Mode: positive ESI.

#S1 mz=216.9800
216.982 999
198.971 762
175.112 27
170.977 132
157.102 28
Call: Likely formula C9H6Cl2O2 ([M+H]+, ion C9H7Cl2O2+). It comes off at 8.8 min.
Peaks:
  170.977 C8H5Cl2+ (loss of CH2O2)
  198.971 C9H5Cl2O+ (loss of H2O)
  216.982 precursor

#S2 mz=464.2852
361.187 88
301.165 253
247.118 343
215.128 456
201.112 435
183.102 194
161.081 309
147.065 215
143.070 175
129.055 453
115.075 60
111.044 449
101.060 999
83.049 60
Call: Likely formula C22H38O9 ([M+NH4]+, ion C22H42NO9+). A better scan would help confirm this. It comes off at 8.8 min.
Peaks:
  83.049 C5H7O+
  101.060 C5H9O2+
  111.044 C6H7O2+
  115.075 C6H11O2+
  129.055 C6H9O3+
  143.070 C7H11O3+
  147.065 C6H11O4+
  161.081 C7H13O4+
  183.102 C10H15O3+
  201.112 C10H17O4+
  215.128 C11H19O4+
  247.118 C11H19O6+
  301.165 C15H25O6+ (loss of C7H17NO3)
  361.187 C17H29O8+ (loss of C5H13NO)

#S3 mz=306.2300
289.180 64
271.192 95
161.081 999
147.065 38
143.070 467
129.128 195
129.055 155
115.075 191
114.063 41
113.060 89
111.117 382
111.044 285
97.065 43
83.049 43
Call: Fragments with one fitting formula: 129.128 C8H17O+, 111.117 C8H15+. It comes off at 8.7 min.

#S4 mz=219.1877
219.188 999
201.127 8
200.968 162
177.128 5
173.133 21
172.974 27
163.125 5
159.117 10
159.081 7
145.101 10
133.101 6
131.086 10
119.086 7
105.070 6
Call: Fragments with one fitting formula: 173.133 C13H17+, 159.117 C12H15+, 145.101 C11H13+, 131.086 C10H11+. It comes off at 8.7 min.

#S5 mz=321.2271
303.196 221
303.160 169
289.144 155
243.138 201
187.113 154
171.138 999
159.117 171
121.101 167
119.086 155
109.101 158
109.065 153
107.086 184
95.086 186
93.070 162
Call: Tentative composition C16H33O6+. A better scan would help confirm this. It comes off at 8.8 min.
Possible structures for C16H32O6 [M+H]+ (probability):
  2-[2-[2-(2-hydroxyethoxy)ethoxy]ethoxy]ethyl octanoate, CCCCCCCC(=O)OCCOCCOCCOCCO, p=12%
  CCCCC(CC)C(=O)OCCOCCOCCOCCO, p=6%
  something else, p=82%
Peaks:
  93.070 C7H9+
  95.086 C7H11+
  107.086 C8H11+
  109.065 C7H9O+
  109.101 C8H13+
  119.086 C9H11+
  121.101 C9H13+
  159.117 C12H15+ (loss of C4H18O6)
  171.138 C10H19O2+ (loss of C6H14O4)

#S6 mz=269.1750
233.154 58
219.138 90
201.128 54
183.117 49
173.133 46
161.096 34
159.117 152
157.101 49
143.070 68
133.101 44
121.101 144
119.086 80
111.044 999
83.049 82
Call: Likely formula C15H24O4 ([M+H]+, ion C15H25O4+). It comes off at 8.6 min.
Peaks:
  83.049 C5H7O+ (loss of C10H18O3)
  111.044 C6H7O2+ (loss of C9H18O2)
  119.086 C9H11+ (loss of C6H14O4)
  121.101 C9H13+ (loss of C6H12O4)
  133.101 C10H13+ (loss of C5H12O4)
  143.070 C7H11O3+ (loss of C8H14O)
  157.101 C12H13+ (loss of C3H12O4)
  159.117 C12H15+ (loss of C3H10O4)
  173.133 C13H17+ (loss of C2H8O4)
  183.117 C14H15+ (loss of CH10O4)
  201.128 C14H17O+ (loss of CH8O3)
  219.138 C14H19O2+ (loss of CH6O2)
  233.154 C15H21O2+ (loss of 2 H2O)

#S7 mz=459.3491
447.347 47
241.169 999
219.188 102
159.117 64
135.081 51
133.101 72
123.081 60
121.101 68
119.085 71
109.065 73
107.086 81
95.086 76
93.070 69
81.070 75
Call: Fragments with one fitting formula: 159.117 C12H15+, 135.081 C9H11O+, 133.101 C10H13+, 123.081 C8H11O+, 121.101 C9H13+, 119.085 C9H11+, 109.065 C7H9O+, 107.086 C8H11+, 95.086 C7H11+, 93.070 C7H9+, 81.070 C6H9+. It comes off at 8.5 min.

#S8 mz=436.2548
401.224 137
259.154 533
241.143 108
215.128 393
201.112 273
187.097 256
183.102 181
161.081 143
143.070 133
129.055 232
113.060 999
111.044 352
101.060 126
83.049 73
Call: Likely formula C20H34O9 ([M+NH4]+, ion C20H38NO9+). It comes off at 8.6 min.
Peaks:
  83.049 C5H7O+
  101.060 C5H9O2+
  111.044 C6H7O2+
  113.060 C6H9O2+
  129.055 C6H9O3+
  143.070 C7H11O3+
  161.081 C7H13O4+
  183.102 C10H15O3+
  187.097 C9H15O4+
  201.112 C10H17O4+
  215.128 C11H19O4+
  241.143 C13H21O4+ (loss of C7H17NO5)
  259.154 C13H23O5+ (loss of C7H15NO4)

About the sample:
Source given for the study: environmental samples
Acquired on: Q Exactive
Preparation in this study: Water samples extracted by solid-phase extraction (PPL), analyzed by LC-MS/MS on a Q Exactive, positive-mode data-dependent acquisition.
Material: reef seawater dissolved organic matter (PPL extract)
Setting: coral reef, Moorea
Extract: solid-phase extraction (PPL)
Study: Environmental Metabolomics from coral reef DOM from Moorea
